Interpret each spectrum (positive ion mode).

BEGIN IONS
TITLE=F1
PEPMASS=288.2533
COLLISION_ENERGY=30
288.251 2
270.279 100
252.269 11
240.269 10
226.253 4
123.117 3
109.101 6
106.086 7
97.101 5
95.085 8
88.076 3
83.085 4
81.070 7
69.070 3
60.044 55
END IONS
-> Ion formula C16H34NO3+; adduct and structure open. Much of the strong signal is not assigned to this ion. The spectrum may be mixed. tR 2.1 min.

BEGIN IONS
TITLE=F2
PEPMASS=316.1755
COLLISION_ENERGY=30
216.124 62
125.987 31
111.081 33 C7H11O+
111.044 49 C6H7O2+
109.064 34 C7H9O+
102.091 100 C5H12NO+
END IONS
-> Ion formula C15H26NO6+; adduct and structure open. This scan alone may not settle the call. The spectrum may be mixed. tR 2.1 min.

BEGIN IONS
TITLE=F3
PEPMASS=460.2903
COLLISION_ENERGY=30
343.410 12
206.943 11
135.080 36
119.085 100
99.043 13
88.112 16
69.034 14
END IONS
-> Ranked ion formulas (unconfirmed): C23H42NO8+ 0.84. Under C23H42NO8+: peaks explained: 135.080 C9H11O+, 119.085 C9H11+, 99.043 C5H7O2+, 69.034 C4H5O+. The spectrum may be mixed. tR 2.1 min.

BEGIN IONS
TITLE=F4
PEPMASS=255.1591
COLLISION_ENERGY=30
237.185 76
219.102 85
195.139 75
111.044 100 C6H7O2+
101.059 71 C5H9O2+
97.064 60 C6H9O+
95.085 63 C7H11+
END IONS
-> Ion formula probably C14H23O4+. This scan alone may not settle the call. The spectrum may be mixed. tR 2.1 min.

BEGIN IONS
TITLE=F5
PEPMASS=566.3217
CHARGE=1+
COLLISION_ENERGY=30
507.249 100 C25H41NaO7P+
361.276 13 C26H35N+•
288.291 7
270.278 7 C17H36NO+
191.783 5
184.073 59
146.982 38 C2H5NaO4P+
104.107 73 C5H14NO+
86.097 16 C5H12N+
END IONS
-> Likely the lipid LPC 20:4 (C28H50NO7P, [M+Na]+). tR 2.1 min.

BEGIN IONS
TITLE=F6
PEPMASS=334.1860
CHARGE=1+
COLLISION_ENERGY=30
169.086 36 C9H13O3+
157.087 22
145.145 27
131.070 35 C6H11O3+
120.057 42 C8H8O+•
115.075 33 C6H11O2+
113.060 54 C6H9O2+
111.080 29 C7H11O+
109.065 24 C7H9O+
101.060 55 C5H9O2+
99.043 25 C5H7O2+
97.065 100 C6H9O+
95.085 29 C7H11+
57.033 27 C3H5O+
51.917 21
END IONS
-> Ion formula probably C15H28NO7+. This scan alone may not settle the call. tR 2.1 min.

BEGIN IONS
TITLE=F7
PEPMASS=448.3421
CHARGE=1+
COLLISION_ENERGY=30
448.343 100 C27H46NO4+ precursor
405.202 36
123.080 12 C8H11O+
95.086 15 C7H11+
88.112 33 C5H14N+
85.028 57 C4H5O2+
75.021 10
67.054 10 C5H7+
60.081 14 C3H10N+
END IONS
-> Ion formula probably C27H46NO4+. The spectrum may be mixed. tR 2.1 min.

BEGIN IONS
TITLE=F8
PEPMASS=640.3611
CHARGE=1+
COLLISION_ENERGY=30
184.073 100 C5H15NO4P+
184.042 2
86.097 5 C5H12N+
END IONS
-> Ion formula probably C33H55NO9P+. tR 2.1 min.

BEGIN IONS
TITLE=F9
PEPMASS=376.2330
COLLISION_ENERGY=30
279.055 63
190.821 49
125.096 42 C8H13O+
123.081 55 C8H11O+
115.076 50 C6H11O2+
113.060 100 C6H9O2+
101.060 66 C5H9O2+
99.044 75 C5H7O2+
97.065 86 C6H9O+
88.112 54 C5H14N+
END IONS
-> Ion formula probably C18H34NO7+. tR 2.2 min.

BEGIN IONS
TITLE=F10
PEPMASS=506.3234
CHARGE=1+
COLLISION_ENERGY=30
506.324 17 C25H49NO7P+ precursor
501.134 8
488.314 10 C25H47NO6P+
408.830 8
302.341 8
268.716 8
238.149 7
184.073 100 C5H15NO4P+
106.019 8
104.107 49 C5H14NO+
88.112 19 C5H14N+
END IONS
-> Tentatively the lipid LPC 17:2 (C25H48NO7P, [M+H]+). The spectrum may be mixed. tR 2.2 min.

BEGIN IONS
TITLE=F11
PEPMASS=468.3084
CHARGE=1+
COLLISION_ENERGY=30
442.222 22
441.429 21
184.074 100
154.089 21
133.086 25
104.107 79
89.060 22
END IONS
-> Ion formula C22H47NO7P+; adduct and structure open. This scan alone may not settle the call. The spectrum may be mixed. tR 2.2 min.

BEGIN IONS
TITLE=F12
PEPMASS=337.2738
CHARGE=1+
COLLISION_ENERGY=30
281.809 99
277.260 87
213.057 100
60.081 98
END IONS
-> Ion formula probably C21H37O3+. This scan alone may not settle the call. Much of the strong signal is not assigned to this ion. The spectrum may be mixed. tR 2.2 min.

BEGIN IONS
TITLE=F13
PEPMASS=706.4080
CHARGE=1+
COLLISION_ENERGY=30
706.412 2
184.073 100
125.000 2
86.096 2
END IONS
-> Ranked ion formulas (unconfirmed): C39H61ClNO8+ 0.15. tR 2.2 min.

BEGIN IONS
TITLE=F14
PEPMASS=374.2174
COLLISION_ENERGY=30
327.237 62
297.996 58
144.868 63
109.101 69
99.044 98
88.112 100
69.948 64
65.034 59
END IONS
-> Ion formula probably C18H32NO7+. Another ion of the same compound would help confirm this. Much of the strong signal is not assigned to this ion. The spectrum may be mixed. tR 2.2 min.

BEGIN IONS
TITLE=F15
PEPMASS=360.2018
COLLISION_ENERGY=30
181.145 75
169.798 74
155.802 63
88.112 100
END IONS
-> Ion formula probably C17H30NO7+. This scan alone may not settle the call. The spectrum may be mixed. tR 2.2 min.

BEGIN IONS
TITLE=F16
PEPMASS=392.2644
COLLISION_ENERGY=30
169.086 53 C9H13O3+
150.026 75
149.022 94 C8H5O3+
115.075 60 C6H11O2+
113.059 69 C6H9O2+
99.917 45
99.044 80 C5H7O2+
97.065 73 C6H9O+
88.112 100 C5H14N+
END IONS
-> Ion formula probably C19H38NO7+. The spectrum may be mixed. tR 2.2 min.

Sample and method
Source: Caenorhabditis elegans
Mass spectrometer: Thermo Orbitrap ID-X Tribrid
Study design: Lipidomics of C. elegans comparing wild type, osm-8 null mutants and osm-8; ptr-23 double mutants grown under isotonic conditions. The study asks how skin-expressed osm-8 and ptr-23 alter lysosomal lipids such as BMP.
Genotype: wild type
Method: positive mode lipidomics, C18
Medium: NGM plates with OP50, 51 mM NaCl
Time: day 1 adult
Material: whole worms (day 1 adults)
Dataset: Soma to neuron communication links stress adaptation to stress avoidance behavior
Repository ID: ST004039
